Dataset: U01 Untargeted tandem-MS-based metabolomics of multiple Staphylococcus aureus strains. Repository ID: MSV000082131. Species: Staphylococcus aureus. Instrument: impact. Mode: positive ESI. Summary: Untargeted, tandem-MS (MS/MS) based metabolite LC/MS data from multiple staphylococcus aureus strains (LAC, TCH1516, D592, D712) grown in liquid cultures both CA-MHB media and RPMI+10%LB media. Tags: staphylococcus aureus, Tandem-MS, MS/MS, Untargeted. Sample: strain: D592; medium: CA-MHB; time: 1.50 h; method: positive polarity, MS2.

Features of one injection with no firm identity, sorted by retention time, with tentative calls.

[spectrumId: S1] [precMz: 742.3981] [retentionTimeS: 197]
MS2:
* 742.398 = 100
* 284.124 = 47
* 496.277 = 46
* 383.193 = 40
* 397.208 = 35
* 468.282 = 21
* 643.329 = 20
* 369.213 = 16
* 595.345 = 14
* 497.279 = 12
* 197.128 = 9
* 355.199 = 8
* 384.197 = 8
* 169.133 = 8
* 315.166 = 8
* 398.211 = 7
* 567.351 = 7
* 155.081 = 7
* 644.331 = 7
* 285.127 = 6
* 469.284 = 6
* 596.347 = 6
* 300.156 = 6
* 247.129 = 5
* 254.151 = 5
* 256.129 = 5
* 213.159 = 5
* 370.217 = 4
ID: [M+H]+ of C33H55N7O12; a weak lead is CCC(C)C(NC(=O)C(CCC(=O)O)NC(=O)CNC(=O)C1CCCN1C(=O)C(N)C(C)C)C(=O)NC(C(=O)NC(CCC(=O)O)C(=O)O)C(C)C or something close to it.
Fragment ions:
- 155.081: C7H11N2O2+
- 169.133: C9H17N2O+
- 197.128: C10H17N2O2+
- 213.159: C11H21N2O2+
- 254.151: C17H20NO+
- 355.199: C21H27N2O3+
- 643.329: C28H47N6O11+ loss of C5H9NO
- 742.398: C33H56N7O12+ (precursor)
Possible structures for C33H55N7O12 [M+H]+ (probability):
- CCC(C)C(NC(=O)C(CCC(=O)O)NC(=O)CNC(=O)C1CCCN1C(=O)C(N)C(C)C)C(=O)NC(C(=O)NC(CCC(=O)O)C(=O)O)C(C)C (62%)
- CC(C)CC(NC(=O)C(CCC(=O)O)NC(=O)CNC(=O)C1CCCN1C(=O)C(N)C(C)C)C(=O)NC(C(=O)NC(CCC(=O)O)C(=O)O)C(C)C (in silico) (3%)
- not listed (35%)

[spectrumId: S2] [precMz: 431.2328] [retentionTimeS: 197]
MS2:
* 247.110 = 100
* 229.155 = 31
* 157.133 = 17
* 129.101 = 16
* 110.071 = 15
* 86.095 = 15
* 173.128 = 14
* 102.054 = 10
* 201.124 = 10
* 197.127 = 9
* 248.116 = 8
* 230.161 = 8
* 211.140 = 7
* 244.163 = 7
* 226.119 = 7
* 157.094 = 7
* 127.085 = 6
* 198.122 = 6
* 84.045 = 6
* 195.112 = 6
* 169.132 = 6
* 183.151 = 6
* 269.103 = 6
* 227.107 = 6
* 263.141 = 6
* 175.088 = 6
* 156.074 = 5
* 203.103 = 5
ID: Ion C19H35N4O5S+, likely [M+H]+ of C19H34N4O5S; structure open. This scan alone may not settle the call.
Fragment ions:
- 84.045: C4H6NO+
- 86.095: C5H12N+
- 102.054: C4H8NO2+
- 110.071: C5H8N3+
- 127.085: C6H11N2O+
- 129.101: C6H13N2O+
- 157.094: C7H13N2O2+
- 157.133: C8H17N2O+
- 169.132: C9H17N2O+
- 173.128: C8H17N2O2+
- 175.088: C7H15N2OS+
- 195.112: C10H15N2O2+
- 197.127: C10H17N2O2+
- 198.122: C9H16N3O2+
- 203.103: C8H15N2O4+
- 211.140: C6H19N4O4+
- 244.163: C11H22N3O3+
- 247.110: C10H19N2O3S+
- 263.141: C11H23N2O3S+
- 269.103: C11H17N4O2S+
Possible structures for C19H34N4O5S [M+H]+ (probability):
- CCC(C)C(NC(=O)C(C)N)C(=O)N1CCCC1C(=O)NC(CCSC)C(=O)O (15%)
- CSCCC(NC(=O)C1CCCN1C(=O)C(CC(C)C)NC(=O)C(C)N)C(=O)O (6%)
- not listed (79%)

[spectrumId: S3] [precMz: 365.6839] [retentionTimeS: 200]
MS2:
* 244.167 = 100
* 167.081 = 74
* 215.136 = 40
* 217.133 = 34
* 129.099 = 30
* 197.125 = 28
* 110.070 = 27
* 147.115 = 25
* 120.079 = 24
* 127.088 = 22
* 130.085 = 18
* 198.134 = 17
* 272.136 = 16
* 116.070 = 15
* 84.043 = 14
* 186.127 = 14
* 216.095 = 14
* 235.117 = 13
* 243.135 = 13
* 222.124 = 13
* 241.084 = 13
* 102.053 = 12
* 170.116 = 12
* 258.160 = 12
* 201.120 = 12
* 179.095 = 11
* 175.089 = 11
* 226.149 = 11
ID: Small ions: 116.070 C5H10NO2+, 102.053 C4H8NO2+. Formula: undetermined. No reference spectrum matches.

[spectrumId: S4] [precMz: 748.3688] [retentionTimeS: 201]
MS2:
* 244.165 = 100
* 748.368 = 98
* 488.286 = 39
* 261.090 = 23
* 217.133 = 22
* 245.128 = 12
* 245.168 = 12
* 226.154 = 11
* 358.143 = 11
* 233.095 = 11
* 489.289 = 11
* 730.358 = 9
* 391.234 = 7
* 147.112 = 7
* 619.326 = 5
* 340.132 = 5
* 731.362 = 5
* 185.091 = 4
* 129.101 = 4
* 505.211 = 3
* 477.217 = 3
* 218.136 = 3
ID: [M+H]+ of C35H53N7O9S; probably CSCCC(NC(=O)C(N)CCC(=O)O)C(=O)N1CCCC1C(=O)NC(Cc1ccccc1)C(=O)N1CCCC1C(=O)NC(CCCCN)C(=O)O or a near isomer.
Fragment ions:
- 147.112: C6H15N2O2+
- 185.091: C8H13N2O3+
- 217.133: C13H17N2O+
- 730.358: C35H52N7O8S+ loss of H2O
- 748.368: C35H54N7O9S+ (precursor)
Possible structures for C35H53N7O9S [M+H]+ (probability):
- CSCCC(NC(=O)C(N)CCC(=O)O)C(=O)N1CCCC1C(=O)NC(Cc1ccccc1)C(=O)N1CCCC1C(=O)NC(CCCCN)C(=O)O (76%)
- not listed (24%)

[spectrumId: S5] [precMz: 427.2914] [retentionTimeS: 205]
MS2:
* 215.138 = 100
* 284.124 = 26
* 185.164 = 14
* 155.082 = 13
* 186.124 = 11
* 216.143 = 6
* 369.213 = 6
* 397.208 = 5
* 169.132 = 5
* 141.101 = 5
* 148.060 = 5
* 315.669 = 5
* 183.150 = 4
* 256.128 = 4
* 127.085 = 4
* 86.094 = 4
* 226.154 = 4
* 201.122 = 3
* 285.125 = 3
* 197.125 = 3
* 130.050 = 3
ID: Ion C21H39N4O5+, likely [M+H]+ of C21H38N4O5; structure open.
Fragment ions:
- 141.101: C7H13N2O+
- 148.060: C5H10NO4+
- 155.082: C7H11N2O2+
- 169.132: C9H17N2O+
- 185.164: C10H21N2O+
- 215.138: C10H19N2O3+
- 256.128: C11H18N3O4+
- 284.124: C12H18N3O5+
- 369.213: C17H29N4O5+ loss of C4H10
Possible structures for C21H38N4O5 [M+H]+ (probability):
- CC(C)CC(NC(=O)C(N)C(C)C)C(=O)N1CCCC1C(=O)NC(C(=O)O)C(C)C (17%)
- CCC(C)C(NC(=O)C(N)C(C)C)C(=O)N1CCCC1C(=O)NC(C(=O)O)C(C)C (in silico) (9%)
- not listed (74%)

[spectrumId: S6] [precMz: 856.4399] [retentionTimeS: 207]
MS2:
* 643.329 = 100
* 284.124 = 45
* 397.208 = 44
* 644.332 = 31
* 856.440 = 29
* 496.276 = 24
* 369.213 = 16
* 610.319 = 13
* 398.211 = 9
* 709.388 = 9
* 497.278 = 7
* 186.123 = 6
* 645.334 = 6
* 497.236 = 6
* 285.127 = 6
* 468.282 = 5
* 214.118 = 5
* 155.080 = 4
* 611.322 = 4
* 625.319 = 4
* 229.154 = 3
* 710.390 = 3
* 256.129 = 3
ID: Ion C37H62N9O14+, likely [M+H]+ of C37H61N9O14; structure open.
Fragment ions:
- 155.080: C7H11N2O2+
- 186.123: C8H16N3O2+
- 214.118: C9H16N3O3+
- 856.440: C37H62N9O14+ (precursor)
Possible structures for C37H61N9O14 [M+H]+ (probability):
- CCC(C)C(NC(=O)C(CCC(=O)O)NC(=O)CNC(=O)C1CCCN1C(=O)C(NC(=O)C(N)CC(N)=O)C(C)C)C(=O)NC(C(=O)NC(CCC(=O)O)C(=O)O)C(C)C (in silico) (7%)
- CC(C)CC(NC(=O)C(CCC(=O)O)NC(=O)CNC(=O)C1CCCN1C(=O)C(NC(=O)C(N)CC(N)=O)C(C)C)C(=O)NC(C(=O)NC(CCC(=O)O)C(=O)O)C(C)C (in silico) (4%)
- not listed (89%)

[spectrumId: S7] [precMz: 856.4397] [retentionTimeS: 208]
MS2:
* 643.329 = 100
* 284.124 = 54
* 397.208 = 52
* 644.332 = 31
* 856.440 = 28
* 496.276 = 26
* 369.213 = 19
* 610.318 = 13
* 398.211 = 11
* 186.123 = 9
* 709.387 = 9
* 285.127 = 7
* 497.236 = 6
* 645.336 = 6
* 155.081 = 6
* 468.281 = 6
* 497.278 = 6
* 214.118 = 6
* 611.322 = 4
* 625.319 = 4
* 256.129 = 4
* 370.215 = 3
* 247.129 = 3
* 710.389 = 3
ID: Ion C37H62N9O14+, likely [M+H]+ of C37H61N9O14; structure open.
Fragment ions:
- 155.081: C7H11N2O2+
- 186.123: C8H16N3O2+
- 856.440: C37H62N9O14+ (precursor)
Possible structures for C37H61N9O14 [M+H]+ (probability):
- CCC(C)C(NC(=O)C(CCC(=O)O)NC(=O)CNC(=O)C1CCCN1C(=O)C(NC(=O)C(N)CC(N)=O)C(C)C)C(=O)NC(C(=O)NC(CCC(=O)O)C(=O)O)C(C)C (in silico) (7%)
- CC(C)CC(NC(=O)C(CCC(=O)O)NC(=O)CNC(=O)C1CCCN1C(=O)C(NC(=O)C(N)CC(N)=O)C(C)C)C(=O)NC(C(=O)NC(CCC(=O)O)C(=O)O)C(C)C (in silico) (4%)
- not listed (89%)

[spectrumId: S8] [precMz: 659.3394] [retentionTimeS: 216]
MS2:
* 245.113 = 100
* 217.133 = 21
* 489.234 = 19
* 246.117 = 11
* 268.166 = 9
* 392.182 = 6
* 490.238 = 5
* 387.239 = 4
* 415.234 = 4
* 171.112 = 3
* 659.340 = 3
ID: [M+H]+ of C32H46N6O9; probably CC(NC(=O)C(N)C(C)C)C(=O)N1CCCC1C(=O)NC(Cc1ccccc1)C(=O)N1CCCC1C(=O)NC(CCC(=O)O)C(=O)O or a near isomer. Class: Carboxylic acids and derivatives.
Fragment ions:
- 217.133: C13H17N2O+
- 659.340: C32H47N6O9+ (precursor)
Possible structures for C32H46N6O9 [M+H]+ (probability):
- CC(NC(=O)C(N)C(C)C)C(=O)N1CCCC1C(=O)NC(Cc1ccccc1)C(=O)N1CCCC1C(=O)NC(CCC(=O)O)C(=O)O (80%)
- not listed (20%)

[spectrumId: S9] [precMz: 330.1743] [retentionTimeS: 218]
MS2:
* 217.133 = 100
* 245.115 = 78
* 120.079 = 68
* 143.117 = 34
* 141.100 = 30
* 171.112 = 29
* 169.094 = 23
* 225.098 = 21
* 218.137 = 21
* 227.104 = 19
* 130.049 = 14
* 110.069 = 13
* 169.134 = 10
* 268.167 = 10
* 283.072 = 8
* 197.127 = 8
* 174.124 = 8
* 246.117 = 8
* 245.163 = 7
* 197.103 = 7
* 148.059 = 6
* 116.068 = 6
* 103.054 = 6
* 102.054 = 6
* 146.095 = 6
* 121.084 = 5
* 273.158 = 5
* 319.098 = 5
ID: Small ions: 130.049 C5H8NO3+, 103.054 C8H7+, 102.054 C4H8NO2+. Formula: undetermined. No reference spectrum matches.

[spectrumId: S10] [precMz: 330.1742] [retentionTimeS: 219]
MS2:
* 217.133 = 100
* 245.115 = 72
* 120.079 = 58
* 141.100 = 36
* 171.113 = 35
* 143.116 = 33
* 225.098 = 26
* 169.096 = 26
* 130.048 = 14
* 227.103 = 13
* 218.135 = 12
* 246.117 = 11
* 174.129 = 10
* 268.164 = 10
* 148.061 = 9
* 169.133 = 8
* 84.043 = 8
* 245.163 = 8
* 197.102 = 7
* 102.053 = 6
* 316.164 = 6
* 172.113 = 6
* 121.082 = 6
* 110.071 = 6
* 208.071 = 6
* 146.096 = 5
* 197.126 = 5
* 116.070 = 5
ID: Small ions: 146.096 C10H12N+, 116.070 C5H10NO2+, 102.053 C4H8NO2+. Formula: undetermined. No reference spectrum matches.

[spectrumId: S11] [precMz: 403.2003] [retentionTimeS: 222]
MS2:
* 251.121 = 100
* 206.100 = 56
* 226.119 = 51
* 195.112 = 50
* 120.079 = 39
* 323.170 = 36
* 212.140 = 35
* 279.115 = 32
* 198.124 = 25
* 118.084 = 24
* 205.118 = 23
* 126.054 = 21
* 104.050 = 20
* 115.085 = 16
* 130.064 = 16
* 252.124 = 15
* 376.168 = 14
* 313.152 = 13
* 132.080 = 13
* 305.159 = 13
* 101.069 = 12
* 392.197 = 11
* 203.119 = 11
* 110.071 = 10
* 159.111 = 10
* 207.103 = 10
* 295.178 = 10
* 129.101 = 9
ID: Small ions: 132.080 C9H10N+, 118.084 C5H12NO2+, 115.085 C5H11N2O+, 101.069 C4H9N2O+. Formula: undetermined. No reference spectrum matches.

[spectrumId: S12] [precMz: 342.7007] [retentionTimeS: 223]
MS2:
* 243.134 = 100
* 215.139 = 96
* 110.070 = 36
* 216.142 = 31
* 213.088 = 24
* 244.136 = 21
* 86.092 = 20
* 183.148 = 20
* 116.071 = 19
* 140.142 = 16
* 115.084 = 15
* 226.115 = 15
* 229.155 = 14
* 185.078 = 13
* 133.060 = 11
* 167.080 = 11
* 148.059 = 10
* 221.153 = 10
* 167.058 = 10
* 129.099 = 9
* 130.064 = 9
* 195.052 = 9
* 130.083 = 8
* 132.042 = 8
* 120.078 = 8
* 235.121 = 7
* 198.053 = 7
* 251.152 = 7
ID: Small ions: 140.142 C9H18N+, 116.071 C5H10NO2+, 115.084 C5H11N2O+. Formula: undetermined. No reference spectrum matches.

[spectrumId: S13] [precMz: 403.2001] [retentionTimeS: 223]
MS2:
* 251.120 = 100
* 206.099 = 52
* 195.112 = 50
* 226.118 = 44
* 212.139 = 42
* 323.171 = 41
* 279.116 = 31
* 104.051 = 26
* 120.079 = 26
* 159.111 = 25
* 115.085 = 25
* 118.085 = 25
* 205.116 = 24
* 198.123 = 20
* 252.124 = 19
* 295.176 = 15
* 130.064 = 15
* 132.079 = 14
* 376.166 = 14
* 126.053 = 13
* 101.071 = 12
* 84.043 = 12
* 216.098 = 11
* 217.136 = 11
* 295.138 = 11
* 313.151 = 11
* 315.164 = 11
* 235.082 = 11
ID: Small ions: 130.064 C9H8N+, 118.085 C5H12NO2+, 115.085 C5H11N2O+, 101.071 C4H9N2O+. Formula: undetermined. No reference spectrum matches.

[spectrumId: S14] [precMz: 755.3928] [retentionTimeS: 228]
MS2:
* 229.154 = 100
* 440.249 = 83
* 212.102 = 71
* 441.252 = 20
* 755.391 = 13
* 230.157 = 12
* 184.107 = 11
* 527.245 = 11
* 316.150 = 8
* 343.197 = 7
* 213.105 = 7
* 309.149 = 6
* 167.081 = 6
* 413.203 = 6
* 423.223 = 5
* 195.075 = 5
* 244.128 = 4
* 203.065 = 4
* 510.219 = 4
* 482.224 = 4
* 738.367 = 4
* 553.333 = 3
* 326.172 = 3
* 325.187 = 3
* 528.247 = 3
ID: Ion C33H55N8O12+, likely [M+H]+ of C33H54N8O12; structure open.
Fragment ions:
- 167.081: C8H11N2O2+
- 184.107: C8H14N3O2+
- 195.075: C9H11N2O3+
- 212.102: C9H14N3O3+
- 229.154: C11H21N2O3+
- 755.391: C33H55N8O12+ (precursor)

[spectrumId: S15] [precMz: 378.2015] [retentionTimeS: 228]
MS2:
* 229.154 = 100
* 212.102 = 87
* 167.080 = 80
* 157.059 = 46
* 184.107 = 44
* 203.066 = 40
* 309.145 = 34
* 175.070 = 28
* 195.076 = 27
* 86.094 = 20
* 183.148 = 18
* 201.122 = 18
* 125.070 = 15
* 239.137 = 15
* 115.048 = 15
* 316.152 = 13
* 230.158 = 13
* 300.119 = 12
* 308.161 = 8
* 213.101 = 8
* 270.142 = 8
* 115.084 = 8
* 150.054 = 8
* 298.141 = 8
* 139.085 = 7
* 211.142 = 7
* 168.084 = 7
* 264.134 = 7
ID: Likely magnesium adduct ion: MgC18H30N2O5+.
